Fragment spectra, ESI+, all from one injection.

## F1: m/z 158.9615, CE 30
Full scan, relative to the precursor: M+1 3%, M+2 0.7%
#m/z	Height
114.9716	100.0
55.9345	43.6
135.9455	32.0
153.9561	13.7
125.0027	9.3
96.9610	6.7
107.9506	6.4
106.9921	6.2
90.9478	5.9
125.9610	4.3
Likely inorganic or metal-containing ion. RT 1.2 min.

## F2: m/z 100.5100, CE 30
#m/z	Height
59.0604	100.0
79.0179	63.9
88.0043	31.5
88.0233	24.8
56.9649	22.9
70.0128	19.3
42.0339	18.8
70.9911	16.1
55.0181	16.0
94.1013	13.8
Formula: undetermined. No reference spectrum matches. RT 1.2 min.

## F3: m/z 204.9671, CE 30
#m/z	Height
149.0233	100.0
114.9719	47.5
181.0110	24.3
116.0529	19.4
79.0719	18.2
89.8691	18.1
Likely inorganic or metal-containing ion. A better scan would help confirm this. The spectrum may be mixed. RT 1.2 min.

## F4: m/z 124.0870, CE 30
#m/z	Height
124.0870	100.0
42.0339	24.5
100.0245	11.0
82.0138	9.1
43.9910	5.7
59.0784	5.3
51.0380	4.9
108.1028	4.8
Ion formula probably C6H10N3+. RT 1.2 min.

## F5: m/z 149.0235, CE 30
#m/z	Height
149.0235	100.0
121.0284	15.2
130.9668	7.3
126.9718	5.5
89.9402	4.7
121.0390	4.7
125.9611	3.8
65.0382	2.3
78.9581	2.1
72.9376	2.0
Composition C8H5O3+; not identified further. Possibly formed in the source. The spectrum may be mixed. RT 1.2 min.

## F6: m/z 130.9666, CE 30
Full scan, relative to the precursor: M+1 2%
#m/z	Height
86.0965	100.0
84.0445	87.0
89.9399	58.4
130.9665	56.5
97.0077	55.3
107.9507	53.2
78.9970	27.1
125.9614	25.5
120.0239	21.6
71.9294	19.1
Probably not a sample metabolite as such: iron adduct ion, FeC2H5NO2+. A better scan would help confirm this. RT 1.2 min.

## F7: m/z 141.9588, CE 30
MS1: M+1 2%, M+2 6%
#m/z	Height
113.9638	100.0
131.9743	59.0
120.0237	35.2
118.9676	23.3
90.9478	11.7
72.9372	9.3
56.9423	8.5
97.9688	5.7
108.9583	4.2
Likely inorganic or metal-containing ion. RT 1.2 min.

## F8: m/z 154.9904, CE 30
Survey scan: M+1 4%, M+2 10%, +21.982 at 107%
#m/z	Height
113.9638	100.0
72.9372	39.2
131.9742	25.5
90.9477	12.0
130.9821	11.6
Likely inorganic or metal-containing ion. RT 1.2 min.

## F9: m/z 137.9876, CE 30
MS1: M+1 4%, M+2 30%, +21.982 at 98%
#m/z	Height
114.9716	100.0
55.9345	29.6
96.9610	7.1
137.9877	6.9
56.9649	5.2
Likely inorganic or metal-containing ion. RT 1.2 min.

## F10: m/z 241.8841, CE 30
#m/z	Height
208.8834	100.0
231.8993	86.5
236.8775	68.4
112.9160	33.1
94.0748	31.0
Likely inorganic or metal-containing ion. RT 1.2 min.

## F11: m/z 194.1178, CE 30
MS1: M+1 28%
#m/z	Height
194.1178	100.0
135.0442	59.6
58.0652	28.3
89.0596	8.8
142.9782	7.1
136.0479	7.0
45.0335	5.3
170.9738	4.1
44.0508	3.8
[M]+ of C11H16NO2; best candidate, uncertain: (4-carboxyphenyl)methyl-trimethylazanium, C[N+](C)(C)Cc1ccc(C(=O)O)cc1. RT 1.2 min.
Possible structures for C11H16NO2 [M]+ (probability): (4-carboxyphenyl)methyl-trimethylazanium, C[N+](C)(C)Cc1ccc(C(=O)O)cc1: 0.55; (3-carboxyphenyl)methyl-trimethylazanium, C[N+](C)(C)Cc1cccc(C(=O)O)c1: 0.06; none of these: 0.39
Peak formulas, by exact mass: 194.1178 C11H16NO2+ precursor; 135.0442 C8H7O2+ (loss of C3H9N); 58.0652 C3H8N+; 45.0335 C2H5O+

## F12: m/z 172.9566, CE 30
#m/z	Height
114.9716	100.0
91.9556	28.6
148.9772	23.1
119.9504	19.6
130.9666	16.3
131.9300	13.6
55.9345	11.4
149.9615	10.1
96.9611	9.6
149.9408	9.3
Likely inorganic or metal-containing ion. The spectrum may be mixed. RT 1.2 min.

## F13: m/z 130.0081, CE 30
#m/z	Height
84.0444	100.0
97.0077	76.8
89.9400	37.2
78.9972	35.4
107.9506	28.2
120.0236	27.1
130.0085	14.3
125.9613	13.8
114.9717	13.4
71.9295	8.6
Probably not a sample metabolite as such: aluminium adduct ion, AlC3H5NO3+. The spectrum may be mixed. RT 1.2 min.

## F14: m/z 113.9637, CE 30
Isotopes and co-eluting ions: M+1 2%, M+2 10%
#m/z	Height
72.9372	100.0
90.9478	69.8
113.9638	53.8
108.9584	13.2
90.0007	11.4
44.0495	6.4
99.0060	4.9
Probably not a sample metabolite as such: iron adduct ion, FeC2H4NO+. RT 1.2 min.

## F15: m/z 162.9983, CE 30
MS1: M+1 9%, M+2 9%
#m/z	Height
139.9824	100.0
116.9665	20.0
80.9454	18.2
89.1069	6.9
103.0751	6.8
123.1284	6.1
Likely inorganic or metal-containing ion. RT 1.2 min.

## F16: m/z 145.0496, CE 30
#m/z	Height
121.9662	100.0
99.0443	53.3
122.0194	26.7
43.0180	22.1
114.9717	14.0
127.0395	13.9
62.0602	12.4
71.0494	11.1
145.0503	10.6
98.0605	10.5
Composition C6H9O4+; not identified further. Some main peaks are unassigned, so the spectrum may be mixed. The spectrum may be mixed. RT 1.2 min.

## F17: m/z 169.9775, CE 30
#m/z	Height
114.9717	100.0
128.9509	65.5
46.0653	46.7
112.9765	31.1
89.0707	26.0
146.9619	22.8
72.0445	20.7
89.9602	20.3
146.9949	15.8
Likely inorganic or metal-containing ion. The spectrum may be mixed. RT 1.2 min.

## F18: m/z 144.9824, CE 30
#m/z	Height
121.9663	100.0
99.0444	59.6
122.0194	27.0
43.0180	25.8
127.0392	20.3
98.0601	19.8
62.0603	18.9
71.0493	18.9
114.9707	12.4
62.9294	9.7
Formula: undetermined. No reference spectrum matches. The spectrum may be mixed. RT 1.2 min.

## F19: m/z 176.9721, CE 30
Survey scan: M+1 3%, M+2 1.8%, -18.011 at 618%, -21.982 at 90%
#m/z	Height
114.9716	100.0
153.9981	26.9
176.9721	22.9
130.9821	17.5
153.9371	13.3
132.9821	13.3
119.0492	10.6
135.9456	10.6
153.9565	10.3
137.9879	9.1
Likely inorganic or metal-containing ion. RT 1.2 min.

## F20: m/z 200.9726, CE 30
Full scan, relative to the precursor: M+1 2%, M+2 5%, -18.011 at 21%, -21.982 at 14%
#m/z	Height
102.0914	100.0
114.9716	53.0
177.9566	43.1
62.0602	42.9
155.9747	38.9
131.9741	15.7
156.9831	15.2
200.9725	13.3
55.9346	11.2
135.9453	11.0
Likely inorganic or metal-containing ion. RT 1.2 min.

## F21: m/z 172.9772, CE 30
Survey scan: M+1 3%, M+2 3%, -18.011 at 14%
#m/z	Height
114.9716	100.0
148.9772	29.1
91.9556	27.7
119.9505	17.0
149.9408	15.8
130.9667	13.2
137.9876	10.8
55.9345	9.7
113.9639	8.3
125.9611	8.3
Likely inorganic or metal-containing ion. RT 1.2 min.

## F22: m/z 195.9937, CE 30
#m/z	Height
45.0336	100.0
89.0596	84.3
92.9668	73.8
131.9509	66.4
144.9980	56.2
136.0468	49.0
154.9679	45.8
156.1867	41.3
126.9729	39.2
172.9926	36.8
Likely inorganic or metal-containing ion. A better scan would help confirm this. RT 1.2 min.

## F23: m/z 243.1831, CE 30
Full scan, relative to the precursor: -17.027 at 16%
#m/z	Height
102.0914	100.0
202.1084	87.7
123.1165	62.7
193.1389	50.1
Likely multiply charged ion. This ion alone may not settle the call. RT 1.2 min.

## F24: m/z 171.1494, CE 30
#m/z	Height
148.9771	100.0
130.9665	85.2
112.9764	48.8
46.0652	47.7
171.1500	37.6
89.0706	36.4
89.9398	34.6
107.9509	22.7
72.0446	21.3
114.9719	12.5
Ion formula probably C9H19N2O+. Some main peaks are unassigned, so the spectrum may be mixed. The spectrum may be mixed. RT 1.2 min.

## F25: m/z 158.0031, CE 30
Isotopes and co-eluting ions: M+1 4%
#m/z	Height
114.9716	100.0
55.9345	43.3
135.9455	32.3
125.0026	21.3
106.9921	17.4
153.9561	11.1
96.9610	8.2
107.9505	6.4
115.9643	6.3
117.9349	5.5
Likely inorganic or metal-containing ion. RT 1.2 min.

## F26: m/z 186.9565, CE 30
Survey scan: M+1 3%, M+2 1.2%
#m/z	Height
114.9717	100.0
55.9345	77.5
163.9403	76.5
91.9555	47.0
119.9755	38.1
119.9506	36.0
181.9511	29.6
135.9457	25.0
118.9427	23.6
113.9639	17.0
Likely inorganic or metal-containing ion. RT 1.2 min.

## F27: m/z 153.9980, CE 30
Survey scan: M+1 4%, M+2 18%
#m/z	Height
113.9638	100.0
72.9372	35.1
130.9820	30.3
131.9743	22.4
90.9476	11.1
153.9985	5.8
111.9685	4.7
Likely inorganic or metal-containing ion. RT 1.2 min.

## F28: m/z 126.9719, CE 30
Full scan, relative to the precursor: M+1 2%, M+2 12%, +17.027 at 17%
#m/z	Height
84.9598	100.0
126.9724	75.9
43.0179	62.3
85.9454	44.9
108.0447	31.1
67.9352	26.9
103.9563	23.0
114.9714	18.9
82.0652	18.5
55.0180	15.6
Likely inorganic or metal-containing ion. RT 1.2 min.

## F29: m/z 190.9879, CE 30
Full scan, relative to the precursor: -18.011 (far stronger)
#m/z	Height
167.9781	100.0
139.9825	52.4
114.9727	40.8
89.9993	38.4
Likely inorganic or metal-containing ion. RT 1.2 min.

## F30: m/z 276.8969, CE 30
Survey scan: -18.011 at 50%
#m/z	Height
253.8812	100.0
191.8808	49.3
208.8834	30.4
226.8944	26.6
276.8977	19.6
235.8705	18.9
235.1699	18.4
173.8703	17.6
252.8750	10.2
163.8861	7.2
Likely inorganic or metal-containing ion. RT 1.2 min.

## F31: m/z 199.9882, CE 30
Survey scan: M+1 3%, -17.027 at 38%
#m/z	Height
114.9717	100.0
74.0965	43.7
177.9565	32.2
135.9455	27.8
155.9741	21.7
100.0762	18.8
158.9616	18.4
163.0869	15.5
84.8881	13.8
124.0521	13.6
Likely inorganic or metal-containing ion. RT 1.2 min.

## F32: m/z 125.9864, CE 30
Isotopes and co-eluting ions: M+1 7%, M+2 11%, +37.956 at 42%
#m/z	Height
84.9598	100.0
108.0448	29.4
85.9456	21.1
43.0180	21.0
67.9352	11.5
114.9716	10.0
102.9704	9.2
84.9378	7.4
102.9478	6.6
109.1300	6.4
Likely inorganic or metal-containing ion. RT 1.2 min.

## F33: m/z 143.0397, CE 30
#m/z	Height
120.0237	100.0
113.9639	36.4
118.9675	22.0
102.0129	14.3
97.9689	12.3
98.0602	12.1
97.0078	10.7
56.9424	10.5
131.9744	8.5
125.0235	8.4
By mass alone: 98.0602 C5H8NO+. Formula: undetermined. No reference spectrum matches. The spectrum may be mixed. RT 1.2 min.

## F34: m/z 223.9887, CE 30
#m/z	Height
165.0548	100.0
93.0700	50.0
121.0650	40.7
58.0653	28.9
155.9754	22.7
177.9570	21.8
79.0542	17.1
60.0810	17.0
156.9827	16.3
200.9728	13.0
Formula: undetermined. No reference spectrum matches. The spectrum may be mixed. RT 1.2 min.

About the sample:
Sample origin: Thermus thermophilus
MS platform: Thermo Orbitrap Exploris 120
Treatment: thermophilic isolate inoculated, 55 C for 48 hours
Strain: isolate AR1
Group: thermophile
Material: sterilized milk culture
Method: positive ion mode
This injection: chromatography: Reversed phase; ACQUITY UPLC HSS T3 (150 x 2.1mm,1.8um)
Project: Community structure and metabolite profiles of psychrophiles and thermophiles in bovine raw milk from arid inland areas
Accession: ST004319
